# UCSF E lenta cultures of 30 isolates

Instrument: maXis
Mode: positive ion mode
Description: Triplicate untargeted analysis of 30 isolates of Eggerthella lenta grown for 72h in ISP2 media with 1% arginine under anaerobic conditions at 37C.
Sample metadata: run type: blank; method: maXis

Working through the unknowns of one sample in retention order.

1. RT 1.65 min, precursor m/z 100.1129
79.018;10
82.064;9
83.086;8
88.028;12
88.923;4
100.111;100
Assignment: Tentative composition C6H14N+.

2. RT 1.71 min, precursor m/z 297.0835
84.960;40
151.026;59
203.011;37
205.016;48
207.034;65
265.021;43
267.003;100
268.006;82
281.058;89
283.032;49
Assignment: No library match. Formula: undetermined. Losses from the precursor: C6H10O4 to 151.026.

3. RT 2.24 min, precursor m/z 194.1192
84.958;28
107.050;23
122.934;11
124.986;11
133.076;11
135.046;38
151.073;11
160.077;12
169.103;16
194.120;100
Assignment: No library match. Formula: undetermined. Losses from the precursor: C3H9N to 135.046. By mass alone: 107.050 C7H7O+.

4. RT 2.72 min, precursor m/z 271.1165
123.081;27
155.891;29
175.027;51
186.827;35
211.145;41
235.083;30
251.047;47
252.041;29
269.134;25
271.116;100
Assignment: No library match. Formula: undetermined.

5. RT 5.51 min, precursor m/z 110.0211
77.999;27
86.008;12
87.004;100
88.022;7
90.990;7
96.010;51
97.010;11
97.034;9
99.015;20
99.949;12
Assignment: Probably not a sample metabolite as such: magnesium adduct ion, MgC2H7O2Na+. Estimated probability 0.81.

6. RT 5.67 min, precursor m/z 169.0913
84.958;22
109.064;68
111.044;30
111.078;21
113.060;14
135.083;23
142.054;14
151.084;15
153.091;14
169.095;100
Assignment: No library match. Formula: undetermined.

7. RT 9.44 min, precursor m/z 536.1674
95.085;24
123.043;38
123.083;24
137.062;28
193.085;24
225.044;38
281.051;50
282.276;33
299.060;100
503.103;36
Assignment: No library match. Formula: undetermined. By mass alone: 95.085 C7H11+.

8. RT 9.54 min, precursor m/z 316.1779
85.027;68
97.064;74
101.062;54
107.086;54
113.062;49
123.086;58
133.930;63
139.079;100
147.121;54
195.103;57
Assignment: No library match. Formula: undetermined. By mass alone: 107.086 C8H11+.

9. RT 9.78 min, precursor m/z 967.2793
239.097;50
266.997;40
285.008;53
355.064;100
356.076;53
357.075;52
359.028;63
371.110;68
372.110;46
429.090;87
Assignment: Likely siloxane background ion. This scan alone may not settle the call. Estimated probability 0.93.

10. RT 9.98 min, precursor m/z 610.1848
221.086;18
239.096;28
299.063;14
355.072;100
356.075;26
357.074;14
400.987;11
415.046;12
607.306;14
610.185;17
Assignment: Likely siloxane background ion. This scan alone may not settle the call. Estimated probability 0.93.
